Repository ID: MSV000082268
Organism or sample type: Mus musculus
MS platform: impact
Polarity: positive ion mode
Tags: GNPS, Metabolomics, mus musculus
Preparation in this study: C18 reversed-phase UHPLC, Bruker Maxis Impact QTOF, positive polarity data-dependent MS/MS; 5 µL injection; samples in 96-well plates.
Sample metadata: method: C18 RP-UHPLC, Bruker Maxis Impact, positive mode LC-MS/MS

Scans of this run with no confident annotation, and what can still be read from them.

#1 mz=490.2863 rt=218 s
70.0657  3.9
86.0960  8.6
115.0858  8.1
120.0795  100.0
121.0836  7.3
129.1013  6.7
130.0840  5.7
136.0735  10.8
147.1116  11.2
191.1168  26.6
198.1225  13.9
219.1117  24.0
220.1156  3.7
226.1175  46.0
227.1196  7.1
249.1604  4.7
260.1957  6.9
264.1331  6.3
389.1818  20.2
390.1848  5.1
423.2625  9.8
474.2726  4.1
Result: Small ions: 147.1116 C6H15N2O2+, 115.0858 C5H11N2O+, 86.0960 C5H12N+. No formula scored well. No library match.

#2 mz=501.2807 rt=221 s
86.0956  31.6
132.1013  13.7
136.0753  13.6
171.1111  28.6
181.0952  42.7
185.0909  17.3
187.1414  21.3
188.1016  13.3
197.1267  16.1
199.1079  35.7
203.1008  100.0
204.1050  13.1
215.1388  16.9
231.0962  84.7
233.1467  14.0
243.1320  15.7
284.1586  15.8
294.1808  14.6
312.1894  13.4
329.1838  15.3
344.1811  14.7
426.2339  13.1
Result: Small ions: 86.0956 C5H12N+. Possible markers: 86.0956 (leucine or isoleucine immonium). No formula scored well. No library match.

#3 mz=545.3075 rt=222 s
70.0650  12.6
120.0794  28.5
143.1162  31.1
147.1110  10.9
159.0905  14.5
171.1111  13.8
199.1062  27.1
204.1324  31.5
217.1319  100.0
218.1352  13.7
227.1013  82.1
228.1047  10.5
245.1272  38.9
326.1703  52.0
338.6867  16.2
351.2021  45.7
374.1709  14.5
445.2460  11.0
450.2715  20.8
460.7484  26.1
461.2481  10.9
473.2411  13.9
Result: C27H41N6O6+; most likely C27H40N6O6 as [M+H]+. No structure assigned. A better scan would help confirm this.
Ranked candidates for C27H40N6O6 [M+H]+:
  CC(C)CC(NC(=O)C(NC(=O)C(CCC(N)=O)NC(=O)C(N)Cc1c[nH]c2ccccc12)C(C)C)C(=O)O (in silico) (9%)
  CCC(C)C(NC(=O)C(NC(=O)C(CCC(N)=O)NC(=O)C(N)Cc1c[nH]c2ccccc12)C(C)C)C(=O)O (in silico) (5%)
  none of these (86%)
Peak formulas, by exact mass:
  461.2481 = C22H33N6O5+ (loss of C5H8O)
  450.2715 = C22H36N5O5+ (loss of C5H5NO)
  374.1709 = C19H24N3O5+ (loss of C8H17N3O)
  351.2021 = C17H27N4O4+ (loss of C10H14N2O2)
  326.1703 = C15H24N3O5+
  245.1272 = C14H17N2O2+
  227.1013 = C10H15N2O4+
  159.0905 = C10H11N2+
  120.0794 = C8H10N+
  70.0650 = C4H8N+

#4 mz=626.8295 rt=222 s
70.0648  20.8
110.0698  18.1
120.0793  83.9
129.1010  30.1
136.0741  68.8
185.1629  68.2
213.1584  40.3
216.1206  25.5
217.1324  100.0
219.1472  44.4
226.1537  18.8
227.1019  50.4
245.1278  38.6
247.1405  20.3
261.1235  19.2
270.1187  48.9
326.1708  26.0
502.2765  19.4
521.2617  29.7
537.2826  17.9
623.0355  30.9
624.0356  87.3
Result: Small ions: 70.0648 C4H8N+. Possible markers: 70.0648 (proline immonium). No formula scored well. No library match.

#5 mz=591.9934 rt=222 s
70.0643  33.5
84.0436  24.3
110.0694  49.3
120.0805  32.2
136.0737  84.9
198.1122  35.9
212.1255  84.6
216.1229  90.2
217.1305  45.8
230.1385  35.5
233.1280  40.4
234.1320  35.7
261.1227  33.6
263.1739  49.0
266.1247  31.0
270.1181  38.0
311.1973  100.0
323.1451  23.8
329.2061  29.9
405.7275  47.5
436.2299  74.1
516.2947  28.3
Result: Small ions: 120.0805 C8H10N+, 70.0643 C4H8N+. Possible markers: 120.0805 (phenylalanine immonium), 70.0643 (proline immonium). No formula scored well. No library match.

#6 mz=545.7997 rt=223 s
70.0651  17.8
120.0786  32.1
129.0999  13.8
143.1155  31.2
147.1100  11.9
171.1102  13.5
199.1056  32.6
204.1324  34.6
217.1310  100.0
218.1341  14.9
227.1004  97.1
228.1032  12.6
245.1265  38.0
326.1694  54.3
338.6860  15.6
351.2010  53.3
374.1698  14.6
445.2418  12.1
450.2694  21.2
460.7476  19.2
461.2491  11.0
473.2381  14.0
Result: Small ions: 70.0651 C4H8N+. Possible markers: 70.0651 (proline immonium). No formula scored well. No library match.

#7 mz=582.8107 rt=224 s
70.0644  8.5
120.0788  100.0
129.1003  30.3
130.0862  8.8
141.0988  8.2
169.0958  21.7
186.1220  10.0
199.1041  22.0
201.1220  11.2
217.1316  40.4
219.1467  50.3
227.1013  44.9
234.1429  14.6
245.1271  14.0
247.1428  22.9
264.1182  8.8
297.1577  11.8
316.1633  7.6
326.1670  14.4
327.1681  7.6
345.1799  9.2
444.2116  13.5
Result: Small ions: 70.0644 C4H8N+. No formula scored well. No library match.

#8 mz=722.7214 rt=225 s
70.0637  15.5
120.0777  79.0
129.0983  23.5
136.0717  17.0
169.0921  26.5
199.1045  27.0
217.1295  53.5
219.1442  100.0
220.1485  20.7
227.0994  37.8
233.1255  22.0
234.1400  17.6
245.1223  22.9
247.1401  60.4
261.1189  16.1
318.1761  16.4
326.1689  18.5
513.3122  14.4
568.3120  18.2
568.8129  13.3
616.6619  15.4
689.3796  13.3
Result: Small ions: 70.0637 C4H8N+. Possible markers: 70.0637 (proline immonium). No formula scored well. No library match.

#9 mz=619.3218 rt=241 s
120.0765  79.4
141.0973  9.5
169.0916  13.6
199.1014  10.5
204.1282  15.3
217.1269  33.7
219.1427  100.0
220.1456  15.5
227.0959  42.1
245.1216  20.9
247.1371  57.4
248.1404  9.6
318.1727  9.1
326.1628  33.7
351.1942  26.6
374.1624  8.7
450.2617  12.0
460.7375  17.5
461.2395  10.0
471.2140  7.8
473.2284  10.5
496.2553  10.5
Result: Tentative composition C33H43N6O6+.

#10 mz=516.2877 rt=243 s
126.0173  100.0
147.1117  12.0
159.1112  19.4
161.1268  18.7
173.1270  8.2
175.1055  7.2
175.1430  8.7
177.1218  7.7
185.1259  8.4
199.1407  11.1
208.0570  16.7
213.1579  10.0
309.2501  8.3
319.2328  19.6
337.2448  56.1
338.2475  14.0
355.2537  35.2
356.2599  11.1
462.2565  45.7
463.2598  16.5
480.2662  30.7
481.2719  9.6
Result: Tentative composition C26H44NO7S+. The selected precursor is its M+2 isotope peak.

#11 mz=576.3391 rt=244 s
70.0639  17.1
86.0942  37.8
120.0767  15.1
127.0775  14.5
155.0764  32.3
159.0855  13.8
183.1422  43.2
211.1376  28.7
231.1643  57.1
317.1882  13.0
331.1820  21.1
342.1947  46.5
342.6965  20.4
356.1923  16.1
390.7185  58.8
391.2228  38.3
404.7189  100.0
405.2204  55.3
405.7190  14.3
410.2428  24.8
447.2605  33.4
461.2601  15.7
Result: Small ions: 70.0639 C4H8N+. Possible markers: 70.0639 (proline immonium). No formula scored well. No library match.

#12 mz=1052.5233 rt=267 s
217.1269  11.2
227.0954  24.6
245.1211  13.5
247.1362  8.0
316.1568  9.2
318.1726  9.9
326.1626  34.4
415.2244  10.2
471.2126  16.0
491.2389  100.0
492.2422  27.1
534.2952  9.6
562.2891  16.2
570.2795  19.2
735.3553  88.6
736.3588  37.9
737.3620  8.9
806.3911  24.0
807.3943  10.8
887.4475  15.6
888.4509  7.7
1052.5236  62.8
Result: Tentative composition C52H87KNO14S2+. Another ion of the same compound would help confirm this.
Peak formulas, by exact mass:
  1052.5236 = C52H87KNO14S2+ (precursor)
  326.1626 = C13H28NO6S+
  318.1726 = C15H28NO4S+
  316.1568 = C15H26NO4S+
  247.1362 = C12H23O3S+
  245.1211 = C12H21O3S+
  227.0954 = C8H19O5S+
  217.1269 = C11H21O2S+

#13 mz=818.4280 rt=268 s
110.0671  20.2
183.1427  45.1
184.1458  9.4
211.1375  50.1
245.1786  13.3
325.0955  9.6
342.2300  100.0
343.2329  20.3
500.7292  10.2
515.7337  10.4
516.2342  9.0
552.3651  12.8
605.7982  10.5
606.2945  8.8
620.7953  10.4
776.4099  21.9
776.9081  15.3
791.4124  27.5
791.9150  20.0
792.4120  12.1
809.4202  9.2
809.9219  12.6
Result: Neutral losses: HCN to 791.4124. No formula scored well. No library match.

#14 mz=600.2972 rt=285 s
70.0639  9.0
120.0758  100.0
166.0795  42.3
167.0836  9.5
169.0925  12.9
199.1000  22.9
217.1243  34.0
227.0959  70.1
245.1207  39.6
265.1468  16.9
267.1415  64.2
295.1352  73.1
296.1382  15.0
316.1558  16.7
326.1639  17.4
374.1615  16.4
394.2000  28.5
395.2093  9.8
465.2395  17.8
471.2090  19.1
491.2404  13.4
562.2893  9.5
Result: Small ions: 70.0639 C4H8N+. No formula scored well. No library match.

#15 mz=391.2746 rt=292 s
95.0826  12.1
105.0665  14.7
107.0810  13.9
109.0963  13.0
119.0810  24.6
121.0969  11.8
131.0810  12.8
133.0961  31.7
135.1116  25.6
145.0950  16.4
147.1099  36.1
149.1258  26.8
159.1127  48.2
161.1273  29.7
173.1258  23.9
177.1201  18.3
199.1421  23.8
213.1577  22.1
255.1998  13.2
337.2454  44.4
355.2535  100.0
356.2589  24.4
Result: Neutral losses: 2 H2O to 355.2535. Small ions: 135.1116 C5H15N2O2+, 133.0961 C5H13N2O2+. No formula scored well. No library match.

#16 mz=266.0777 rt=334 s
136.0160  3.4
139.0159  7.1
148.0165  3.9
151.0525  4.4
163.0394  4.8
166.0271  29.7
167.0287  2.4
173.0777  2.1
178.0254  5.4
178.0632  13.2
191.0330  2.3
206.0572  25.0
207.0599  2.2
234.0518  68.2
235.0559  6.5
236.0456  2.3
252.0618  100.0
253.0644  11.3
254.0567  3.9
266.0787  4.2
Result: Reads as metal adduct ion.

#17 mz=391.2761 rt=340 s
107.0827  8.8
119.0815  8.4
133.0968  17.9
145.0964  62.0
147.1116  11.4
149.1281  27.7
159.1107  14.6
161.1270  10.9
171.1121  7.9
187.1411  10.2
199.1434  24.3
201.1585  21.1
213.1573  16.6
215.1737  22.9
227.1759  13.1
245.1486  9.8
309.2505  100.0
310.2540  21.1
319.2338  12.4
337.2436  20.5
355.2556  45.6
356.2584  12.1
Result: Neutral losses: 2 H2O to 355.2556, 3 H2O to 337.2436. Small ions: 147.1116 C6H15N2O2+, 145.0964 C6H13N2O2+. No formula scored well. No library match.

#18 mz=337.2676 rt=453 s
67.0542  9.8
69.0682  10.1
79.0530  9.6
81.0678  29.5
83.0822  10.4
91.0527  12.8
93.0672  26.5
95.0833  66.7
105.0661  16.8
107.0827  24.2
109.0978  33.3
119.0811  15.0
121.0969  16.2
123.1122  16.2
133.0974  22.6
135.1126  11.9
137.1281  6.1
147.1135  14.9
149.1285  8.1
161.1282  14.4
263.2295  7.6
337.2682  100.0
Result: Small ions: 67.0542 C5H7+. No formula scored well. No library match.

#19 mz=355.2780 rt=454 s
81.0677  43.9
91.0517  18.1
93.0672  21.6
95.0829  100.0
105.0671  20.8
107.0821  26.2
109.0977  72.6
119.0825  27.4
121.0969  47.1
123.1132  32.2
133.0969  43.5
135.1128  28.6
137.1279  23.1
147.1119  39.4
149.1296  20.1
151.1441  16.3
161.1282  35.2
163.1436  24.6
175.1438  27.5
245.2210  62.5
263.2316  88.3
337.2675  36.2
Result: Neutral losses: H2O to 337.2675. Small ions: 147.1119 C6H15N2O2+. No formula scored well. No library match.

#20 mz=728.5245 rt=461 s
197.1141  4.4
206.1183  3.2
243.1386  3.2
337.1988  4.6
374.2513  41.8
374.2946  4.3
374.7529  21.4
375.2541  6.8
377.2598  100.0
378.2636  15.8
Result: Formula candidates: C40H75NO8P+ (83% of fragment height). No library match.

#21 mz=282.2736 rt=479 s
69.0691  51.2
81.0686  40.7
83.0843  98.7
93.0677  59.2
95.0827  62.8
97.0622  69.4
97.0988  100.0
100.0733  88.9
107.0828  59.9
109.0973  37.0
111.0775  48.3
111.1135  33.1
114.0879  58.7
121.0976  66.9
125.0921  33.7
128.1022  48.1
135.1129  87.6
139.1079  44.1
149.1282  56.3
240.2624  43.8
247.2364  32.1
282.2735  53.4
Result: Neutral losses: H2O + NH3 to 247.2364, C2H2O to 240.2624. Small ions: 69.0691 C5H9+. No formula scored well. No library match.

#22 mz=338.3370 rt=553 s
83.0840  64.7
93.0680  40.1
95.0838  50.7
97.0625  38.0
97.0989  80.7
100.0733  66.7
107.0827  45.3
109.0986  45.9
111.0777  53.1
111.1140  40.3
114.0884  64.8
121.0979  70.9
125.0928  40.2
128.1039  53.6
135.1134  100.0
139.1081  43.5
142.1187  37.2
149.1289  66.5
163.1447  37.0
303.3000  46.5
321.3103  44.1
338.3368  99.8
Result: Neutral losses: NH3 to 321.3103, H2O + NH3 to 303.3000. No formula scored well. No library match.
